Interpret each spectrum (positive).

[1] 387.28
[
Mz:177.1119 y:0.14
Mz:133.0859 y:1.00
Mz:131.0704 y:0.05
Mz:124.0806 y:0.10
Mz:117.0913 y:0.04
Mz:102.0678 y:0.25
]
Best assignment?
By mass alone: 133.0859 C6H13O3+, 131.0704 C6H11O3+. Possible markers: 133.0859 (polyethylene glycol unit). No confident formula. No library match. RT 6.1 min.

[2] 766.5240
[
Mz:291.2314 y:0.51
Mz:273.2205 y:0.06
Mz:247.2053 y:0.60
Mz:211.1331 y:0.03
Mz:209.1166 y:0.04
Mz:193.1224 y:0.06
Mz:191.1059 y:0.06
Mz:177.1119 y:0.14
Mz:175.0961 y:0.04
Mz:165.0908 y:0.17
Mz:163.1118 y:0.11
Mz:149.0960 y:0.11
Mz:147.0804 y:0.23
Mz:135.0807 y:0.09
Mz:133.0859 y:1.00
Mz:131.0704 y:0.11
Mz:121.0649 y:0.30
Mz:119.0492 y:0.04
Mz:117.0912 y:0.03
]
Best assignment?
By mass alone: 163.1118 C11H15O+, 149.0960 C10H13O+, 135.0807 C9H11O+, 133.0859 C6H13O3+, 131.0704 C6H11O3+, 121.0649 C8H9O+. Possible markers: 133.0859 (polyethylene glycol unit). No confident formula. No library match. RT 5.8 min.

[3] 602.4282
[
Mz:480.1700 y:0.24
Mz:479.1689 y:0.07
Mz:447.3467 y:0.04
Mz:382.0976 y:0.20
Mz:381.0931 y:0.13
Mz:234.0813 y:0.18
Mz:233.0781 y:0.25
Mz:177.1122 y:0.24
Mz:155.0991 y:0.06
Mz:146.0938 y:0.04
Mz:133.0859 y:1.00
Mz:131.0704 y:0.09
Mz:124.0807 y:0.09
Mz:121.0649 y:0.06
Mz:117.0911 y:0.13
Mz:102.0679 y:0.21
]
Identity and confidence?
By mass alone: 133.0859 C6H13O3+, 131.0704 C6H11O3+, 121.0649 C8H9O+, 117.0911 C6H13O2+. Possible markers: 133.0859 (polyethylene glycol unit). No confident formula. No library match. RT 5.9 min.

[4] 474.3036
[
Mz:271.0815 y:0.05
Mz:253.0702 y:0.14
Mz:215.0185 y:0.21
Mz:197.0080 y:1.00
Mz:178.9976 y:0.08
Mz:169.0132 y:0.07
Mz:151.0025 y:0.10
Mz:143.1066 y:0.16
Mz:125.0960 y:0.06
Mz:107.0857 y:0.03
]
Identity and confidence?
By mass alone: 143.1066 C8H15O2+, 125.0960 C8H13O+. No confident formula. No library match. RT 6.6 min.

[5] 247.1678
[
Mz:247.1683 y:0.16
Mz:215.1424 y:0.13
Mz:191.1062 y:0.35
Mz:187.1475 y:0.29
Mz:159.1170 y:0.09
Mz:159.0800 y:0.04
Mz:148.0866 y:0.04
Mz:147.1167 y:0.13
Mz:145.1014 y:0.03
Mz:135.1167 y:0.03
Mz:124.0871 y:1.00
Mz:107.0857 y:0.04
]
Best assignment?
Possibly a dimer of the ion at 124.0871. By mass alone: 159.1170 C12H15+, 147.1167 C11H15+, 124.0871 C6H10N3+. No confident formula. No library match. RT 6.7 min.

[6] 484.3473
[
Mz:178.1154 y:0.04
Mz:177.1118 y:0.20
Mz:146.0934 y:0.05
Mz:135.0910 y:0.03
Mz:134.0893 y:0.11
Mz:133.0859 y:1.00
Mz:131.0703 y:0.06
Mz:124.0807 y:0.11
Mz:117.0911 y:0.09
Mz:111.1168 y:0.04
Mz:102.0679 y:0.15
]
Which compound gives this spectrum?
By mass alone: 133.0859 C6H13O3+, 131.0703 C6H11O3+, 117.0911 C6H13O2+. Possible markers: 133.0859 (polyethylene glycol unit). No confident formula. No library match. RT 5.8 min.

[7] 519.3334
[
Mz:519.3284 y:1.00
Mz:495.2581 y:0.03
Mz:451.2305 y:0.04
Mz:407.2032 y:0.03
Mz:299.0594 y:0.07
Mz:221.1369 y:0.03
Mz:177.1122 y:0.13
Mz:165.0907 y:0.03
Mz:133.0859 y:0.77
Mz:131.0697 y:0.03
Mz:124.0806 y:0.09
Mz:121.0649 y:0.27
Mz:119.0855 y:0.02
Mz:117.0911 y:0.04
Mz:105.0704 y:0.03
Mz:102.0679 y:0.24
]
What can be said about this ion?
By mass alone: 133.0859 C6H13O3+, 121.0649 C8H9O+, 117.0911 C6H13O2+. Possible markers: 133.0859 (polyethylene glycol unit). No confident formula. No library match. RT 5.8 min.

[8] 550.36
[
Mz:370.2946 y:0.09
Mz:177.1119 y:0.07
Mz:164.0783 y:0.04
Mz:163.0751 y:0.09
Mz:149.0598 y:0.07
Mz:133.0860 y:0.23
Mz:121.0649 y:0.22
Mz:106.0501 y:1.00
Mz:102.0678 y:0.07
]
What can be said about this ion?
By mass alone: 133.0860 C6H13O3+, 121.0649 C8H9O+, 106.0501 C3H8NO3+. Possible markers: 133.0860 (polyethylene glycol unit). No confident formula. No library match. RT 5.6 min.

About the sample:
Organisms in the study include: Homo sapiens, Felis catus
Mass spectrometer: qExactive
Study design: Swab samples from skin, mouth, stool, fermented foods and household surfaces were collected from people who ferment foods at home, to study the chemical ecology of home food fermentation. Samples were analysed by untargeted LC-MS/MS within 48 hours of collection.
This injection: method: C18 reversed phase, positive mode, QExactive, data-dependent MS/MS; extract: 70% methanol swab extract
Data set: Fermentation Festival Samples GNPS
Tags: Fermentation
